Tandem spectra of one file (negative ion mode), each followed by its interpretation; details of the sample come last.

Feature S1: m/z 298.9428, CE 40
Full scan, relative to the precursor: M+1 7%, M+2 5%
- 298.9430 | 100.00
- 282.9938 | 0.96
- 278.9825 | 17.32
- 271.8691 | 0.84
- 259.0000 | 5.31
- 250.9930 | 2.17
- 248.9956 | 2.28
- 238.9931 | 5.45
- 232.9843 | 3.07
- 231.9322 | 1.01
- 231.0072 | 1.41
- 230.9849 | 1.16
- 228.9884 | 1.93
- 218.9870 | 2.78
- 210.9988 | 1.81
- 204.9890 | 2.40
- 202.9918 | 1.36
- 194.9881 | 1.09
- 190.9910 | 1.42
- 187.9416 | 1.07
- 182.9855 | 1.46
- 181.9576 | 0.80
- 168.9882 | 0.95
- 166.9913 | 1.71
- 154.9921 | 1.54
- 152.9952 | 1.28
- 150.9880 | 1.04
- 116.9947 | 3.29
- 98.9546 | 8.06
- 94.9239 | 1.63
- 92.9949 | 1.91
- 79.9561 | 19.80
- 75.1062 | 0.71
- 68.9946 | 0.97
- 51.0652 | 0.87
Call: Likely inorganic or metal-containing ion. A better scan would help confirm this. Retention time: 6.8 min.

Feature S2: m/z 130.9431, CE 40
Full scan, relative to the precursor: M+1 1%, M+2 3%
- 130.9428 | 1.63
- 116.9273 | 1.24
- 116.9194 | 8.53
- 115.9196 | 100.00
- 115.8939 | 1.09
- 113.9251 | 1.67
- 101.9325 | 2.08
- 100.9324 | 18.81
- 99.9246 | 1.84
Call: Likely inorganic or metal-containing ion. Retention time: 6.8 min.

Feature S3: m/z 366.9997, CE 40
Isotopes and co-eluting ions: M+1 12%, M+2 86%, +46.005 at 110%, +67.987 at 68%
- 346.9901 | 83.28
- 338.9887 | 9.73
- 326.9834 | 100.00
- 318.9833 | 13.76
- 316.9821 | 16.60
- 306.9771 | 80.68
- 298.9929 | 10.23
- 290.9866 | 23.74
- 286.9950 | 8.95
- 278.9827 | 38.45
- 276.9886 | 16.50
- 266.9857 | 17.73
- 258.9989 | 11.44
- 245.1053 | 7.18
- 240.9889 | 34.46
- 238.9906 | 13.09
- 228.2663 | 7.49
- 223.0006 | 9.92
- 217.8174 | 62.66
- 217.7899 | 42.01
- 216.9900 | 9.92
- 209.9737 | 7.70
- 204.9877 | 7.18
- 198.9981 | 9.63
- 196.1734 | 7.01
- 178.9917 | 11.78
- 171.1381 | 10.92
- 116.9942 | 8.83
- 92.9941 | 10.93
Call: Precursor loses HF to 346.9901, C2H4O2 to 306.9771. Formula: undetermined. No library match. Retention time: 6.8 min.

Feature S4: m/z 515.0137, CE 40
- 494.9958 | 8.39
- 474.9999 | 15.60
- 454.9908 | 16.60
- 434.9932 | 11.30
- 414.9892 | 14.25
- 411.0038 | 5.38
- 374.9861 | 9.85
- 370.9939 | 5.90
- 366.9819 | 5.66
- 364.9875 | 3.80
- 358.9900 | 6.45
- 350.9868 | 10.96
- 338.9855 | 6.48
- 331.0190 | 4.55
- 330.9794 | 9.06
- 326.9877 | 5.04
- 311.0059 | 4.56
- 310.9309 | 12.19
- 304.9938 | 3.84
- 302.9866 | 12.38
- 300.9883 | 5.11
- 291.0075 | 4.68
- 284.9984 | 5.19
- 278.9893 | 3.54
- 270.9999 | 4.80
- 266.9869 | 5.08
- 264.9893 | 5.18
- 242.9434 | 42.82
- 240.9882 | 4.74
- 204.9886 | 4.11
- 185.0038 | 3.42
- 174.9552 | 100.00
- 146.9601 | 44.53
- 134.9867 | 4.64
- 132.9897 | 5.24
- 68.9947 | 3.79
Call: Likely inorganic or metal-containing ion. A better scan would help confirm this. The spectrum may be mixed. Retention time: 6.8 min.

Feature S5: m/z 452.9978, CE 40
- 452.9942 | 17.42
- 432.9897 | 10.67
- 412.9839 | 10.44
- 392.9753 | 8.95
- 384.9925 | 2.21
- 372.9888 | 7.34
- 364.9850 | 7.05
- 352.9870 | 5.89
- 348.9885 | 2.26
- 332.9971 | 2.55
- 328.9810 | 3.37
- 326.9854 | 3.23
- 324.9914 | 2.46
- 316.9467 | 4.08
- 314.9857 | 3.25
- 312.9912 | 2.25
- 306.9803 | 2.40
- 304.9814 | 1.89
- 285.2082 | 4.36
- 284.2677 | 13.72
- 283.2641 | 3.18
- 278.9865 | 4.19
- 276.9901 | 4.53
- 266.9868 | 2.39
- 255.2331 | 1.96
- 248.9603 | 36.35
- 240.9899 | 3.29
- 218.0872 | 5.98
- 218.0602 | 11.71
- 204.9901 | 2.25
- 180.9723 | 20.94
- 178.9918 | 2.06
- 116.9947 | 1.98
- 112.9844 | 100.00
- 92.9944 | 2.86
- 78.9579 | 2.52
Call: Likely inorganic or metal-containing ion. The spectrum may be mixed. Retention time: 6.8 min.

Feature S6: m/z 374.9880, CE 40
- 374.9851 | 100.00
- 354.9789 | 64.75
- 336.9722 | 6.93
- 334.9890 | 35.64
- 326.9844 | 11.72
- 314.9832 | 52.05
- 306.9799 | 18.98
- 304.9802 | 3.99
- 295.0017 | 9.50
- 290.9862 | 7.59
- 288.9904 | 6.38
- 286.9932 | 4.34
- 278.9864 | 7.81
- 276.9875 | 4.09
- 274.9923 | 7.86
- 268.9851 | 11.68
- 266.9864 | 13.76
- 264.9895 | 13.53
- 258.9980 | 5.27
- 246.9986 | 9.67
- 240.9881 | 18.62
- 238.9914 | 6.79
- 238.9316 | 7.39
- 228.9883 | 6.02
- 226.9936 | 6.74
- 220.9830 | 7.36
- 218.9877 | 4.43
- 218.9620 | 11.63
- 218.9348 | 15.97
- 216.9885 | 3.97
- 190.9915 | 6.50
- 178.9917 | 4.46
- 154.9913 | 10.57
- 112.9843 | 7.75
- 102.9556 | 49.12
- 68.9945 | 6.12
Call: Precursor loses HF to 354.9789. Formula: undetermined. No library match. The spectrum may be mixed. Retention time: 6.8 min.

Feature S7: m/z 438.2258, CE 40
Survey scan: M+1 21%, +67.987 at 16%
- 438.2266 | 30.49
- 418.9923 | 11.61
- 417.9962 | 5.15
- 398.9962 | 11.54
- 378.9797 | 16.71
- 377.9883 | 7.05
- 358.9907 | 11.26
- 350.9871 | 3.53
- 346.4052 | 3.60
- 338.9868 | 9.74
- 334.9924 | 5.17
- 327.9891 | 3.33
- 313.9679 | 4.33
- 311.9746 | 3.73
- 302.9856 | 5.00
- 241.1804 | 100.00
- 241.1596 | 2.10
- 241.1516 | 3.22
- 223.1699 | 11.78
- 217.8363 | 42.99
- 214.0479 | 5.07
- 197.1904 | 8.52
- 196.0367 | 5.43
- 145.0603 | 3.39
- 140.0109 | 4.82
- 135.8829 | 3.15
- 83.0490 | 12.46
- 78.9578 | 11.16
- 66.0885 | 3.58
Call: Tentatively the lipid PE 14:0 (C19H38NO8P, [M-H]-). A better scan would help confirm this. Retention time: 6.8 min.

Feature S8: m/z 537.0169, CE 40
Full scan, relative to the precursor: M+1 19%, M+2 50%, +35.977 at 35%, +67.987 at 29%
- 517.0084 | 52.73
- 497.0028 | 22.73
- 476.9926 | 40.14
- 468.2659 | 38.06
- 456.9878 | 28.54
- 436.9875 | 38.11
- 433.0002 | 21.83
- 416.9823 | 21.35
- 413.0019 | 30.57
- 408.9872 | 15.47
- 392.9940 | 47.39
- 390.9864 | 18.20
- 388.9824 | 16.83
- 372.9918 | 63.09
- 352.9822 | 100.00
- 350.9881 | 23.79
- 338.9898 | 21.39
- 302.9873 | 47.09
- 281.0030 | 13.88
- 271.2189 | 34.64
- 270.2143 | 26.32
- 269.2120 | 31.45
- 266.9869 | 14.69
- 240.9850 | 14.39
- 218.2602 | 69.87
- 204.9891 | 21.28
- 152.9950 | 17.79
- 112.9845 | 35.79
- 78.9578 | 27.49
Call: Precursor loses HF to 517.0084, C2H4O2 to 476.9926. Formula: undetermined. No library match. Retention time: 6.8 min.

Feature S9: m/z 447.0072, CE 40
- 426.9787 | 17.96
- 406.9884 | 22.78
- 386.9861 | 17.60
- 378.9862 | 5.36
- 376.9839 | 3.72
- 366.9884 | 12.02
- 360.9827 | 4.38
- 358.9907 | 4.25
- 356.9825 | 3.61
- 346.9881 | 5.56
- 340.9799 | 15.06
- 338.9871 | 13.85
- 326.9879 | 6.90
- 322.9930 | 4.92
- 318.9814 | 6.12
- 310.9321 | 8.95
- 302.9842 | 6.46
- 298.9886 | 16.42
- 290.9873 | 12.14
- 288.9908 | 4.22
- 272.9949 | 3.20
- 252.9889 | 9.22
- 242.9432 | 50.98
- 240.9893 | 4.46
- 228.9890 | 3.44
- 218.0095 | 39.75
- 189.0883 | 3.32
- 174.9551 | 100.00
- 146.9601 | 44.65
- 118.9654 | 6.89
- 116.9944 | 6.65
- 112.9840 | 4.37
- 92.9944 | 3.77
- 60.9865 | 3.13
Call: Likely inorganic or metal-containing ion. A better scan would help confirm this. The spectrum may be mixed. Retention time: 6.8 min.

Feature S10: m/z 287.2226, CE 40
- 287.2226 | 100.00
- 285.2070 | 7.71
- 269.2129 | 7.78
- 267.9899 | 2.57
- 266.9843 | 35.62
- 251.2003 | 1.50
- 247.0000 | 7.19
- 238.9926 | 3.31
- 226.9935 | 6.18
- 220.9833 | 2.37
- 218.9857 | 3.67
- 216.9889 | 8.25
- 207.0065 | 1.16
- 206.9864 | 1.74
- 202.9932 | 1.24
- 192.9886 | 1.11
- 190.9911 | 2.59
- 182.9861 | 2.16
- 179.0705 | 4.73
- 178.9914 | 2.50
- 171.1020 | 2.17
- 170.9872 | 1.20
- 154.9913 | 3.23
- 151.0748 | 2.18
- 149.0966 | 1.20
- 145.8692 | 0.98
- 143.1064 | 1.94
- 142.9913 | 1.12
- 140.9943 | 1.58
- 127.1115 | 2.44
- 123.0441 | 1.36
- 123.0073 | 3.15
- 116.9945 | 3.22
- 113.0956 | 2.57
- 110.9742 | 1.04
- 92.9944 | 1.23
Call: Ion formula probably C16H31O4-. The spectrum may be mixed. Retention time: 6.8 min.

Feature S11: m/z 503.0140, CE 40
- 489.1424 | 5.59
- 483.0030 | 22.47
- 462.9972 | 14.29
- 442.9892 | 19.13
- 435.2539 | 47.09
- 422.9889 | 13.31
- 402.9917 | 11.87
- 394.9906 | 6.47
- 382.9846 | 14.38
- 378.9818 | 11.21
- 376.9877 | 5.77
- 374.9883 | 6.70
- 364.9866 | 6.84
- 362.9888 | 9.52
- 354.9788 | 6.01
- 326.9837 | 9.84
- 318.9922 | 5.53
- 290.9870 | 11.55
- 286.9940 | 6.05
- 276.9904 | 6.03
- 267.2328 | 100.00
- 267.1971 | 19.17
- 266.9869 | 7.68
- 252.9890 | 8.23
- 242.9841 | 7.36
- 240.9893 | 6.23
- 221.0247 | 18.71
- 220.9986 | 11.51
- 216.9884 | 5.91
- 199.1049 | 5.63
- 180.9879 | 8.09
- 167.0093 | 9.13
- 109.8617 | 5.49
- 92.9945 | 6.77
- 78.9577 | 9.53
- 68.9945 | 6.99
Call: Formula: undetermined. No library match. The spectrum may be mixed. Retention time: 6.8 min.

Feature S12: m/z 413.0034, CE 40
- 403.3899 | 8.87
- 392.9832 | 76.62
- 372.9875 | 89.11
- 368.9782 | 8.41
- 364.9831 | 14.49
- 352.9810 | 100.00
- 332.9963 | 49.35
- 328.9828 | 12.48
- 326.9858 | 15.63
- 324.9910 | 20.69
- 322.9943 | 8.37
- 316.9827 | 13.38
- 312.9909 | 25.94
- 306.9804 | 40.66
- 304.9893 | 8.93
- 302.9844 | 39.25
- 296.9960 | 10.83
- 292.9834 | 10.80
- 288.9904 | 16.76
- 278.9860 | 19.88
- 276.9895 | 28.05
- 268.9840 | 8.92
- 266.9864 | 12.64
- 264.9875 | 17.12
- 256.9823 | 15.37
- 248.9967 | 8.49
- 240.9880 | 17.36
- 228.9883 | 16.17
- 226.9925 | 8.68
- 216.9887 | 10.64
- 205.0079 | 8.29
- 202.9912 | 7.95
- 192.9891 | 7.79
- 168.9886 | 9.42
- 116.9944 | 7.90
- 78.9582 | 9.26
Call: Precursor loses C2H4O2 to 352.9810. Formula: undetermined. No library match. The spectrum may be mixed. Retention time: 6.8 min.

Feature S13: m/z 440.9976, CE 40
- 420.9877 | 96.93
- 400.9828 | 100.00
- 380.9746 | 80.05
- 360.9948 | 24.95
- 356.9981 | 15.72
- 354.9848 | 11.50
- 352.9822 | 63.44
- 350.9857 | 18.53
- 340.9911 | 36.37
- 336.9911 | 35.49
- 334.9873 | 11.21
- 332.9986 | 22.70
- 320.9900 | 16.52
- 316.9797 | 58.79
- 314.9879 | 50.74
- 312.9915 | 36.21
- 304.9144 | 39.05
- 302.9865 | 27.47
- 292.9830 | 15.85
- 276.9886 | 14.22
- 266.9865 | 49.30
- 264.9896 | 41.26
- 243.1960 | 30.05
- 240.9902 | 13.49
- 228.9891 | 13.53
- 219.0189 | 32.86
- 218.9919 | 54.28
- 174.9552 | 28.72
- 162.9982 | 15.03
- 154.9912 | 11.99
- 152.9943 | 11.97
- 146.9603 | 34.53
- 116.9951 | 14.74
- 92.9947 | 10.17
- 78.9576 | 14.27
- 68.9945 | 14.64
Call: Precursor loses HF to 420.9877, C2H4O2 to 380.9746. Formula: undetermined. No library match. The spectrum may be mixed. Retention time: 6.8 min.

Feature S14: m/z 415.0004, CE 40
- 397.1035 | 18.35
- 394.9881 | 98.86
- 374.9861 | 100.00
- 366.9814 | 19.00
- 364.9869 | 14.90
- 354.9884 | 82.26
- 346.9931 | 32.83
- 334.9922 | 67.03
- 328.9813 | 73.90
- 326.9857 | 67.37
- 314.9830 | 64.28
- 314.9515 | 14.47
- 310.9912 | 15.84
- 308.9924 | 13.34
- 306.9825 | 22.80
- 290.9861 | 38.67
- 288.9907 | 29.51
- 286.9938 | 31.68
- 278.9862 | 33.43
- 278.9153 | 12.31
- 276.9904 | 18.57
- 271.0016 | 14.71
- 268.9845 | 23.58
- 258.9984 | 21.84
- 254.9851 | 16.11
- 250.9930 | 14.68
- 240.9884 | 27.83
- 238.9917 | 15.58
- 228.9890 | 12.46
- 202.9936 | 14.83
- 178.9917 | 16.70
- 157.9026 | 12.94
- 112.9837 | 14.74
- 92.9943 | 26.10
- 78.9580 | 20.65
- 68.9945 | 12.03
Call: Likely inorganic or metal-containing ion. A better scan would help confirm this. The spectrum may be mixed. Retention time: 6.8 min.

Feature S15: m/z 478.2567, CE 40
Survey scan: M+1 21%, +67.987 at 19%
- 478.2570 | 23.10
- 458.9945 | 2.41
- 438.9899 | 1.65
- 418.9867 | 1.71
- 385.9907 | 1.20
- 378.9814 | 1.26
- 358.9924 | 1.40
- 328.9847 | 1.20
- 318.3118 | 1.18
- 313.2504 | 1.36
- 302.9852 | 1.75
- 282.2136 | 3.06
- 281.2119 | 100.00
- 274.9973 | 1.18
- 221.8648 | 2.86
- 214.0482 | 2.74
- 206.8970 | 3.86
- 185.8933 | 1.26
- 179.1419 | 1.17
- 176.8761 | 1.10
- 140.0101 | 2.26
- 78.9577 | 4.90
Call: Candidate ion formulas, none certain: C22H41NO8P- 0.80. Top candidate: [M-H]- of C22H42NO8P. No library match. Retention time: 6.8 min.

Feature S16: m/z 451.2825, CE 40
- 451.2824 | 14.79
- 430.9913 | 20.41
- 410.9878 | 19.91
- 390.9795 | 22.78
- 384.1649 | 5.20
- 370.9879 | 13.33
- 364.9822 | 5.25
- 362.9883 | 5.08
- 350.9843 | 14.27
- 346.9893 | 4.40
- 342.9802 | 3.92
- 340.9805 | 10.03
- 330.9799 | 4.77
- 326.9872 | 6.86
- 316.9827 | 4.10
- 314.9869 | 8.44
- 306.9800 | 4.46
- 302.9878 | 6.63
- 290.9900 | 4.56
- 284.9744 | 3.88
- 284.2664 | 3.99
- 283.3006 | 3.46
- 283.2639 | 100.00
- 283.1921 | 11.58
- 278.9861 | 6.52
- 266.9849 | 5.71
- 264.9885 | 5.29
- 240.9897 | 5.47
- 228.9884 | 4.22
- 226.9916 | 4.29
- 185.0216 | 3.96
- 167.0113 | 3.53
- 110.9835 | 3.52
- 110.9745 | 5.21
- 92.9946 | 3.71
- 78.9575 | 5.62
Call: Peaks explained: 283.2639 C18H35O2-, 78.9575 O3P-. C22H44O7P-; most likely C22H45O7P as [M-H]-. No structure assigned. The spectrum may be mixed. Retention time: 6.8 min.

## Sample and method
Organism or sample type: Edwardsiella tarda
MS platform: Agilent 6470A
Strain: ATCC 15947
Material: Bacterial cells
Time: 5 h
Treatment: control (no arginine)
Medium: M9 minimal medium
Sample: sample source: Wild-type
Project: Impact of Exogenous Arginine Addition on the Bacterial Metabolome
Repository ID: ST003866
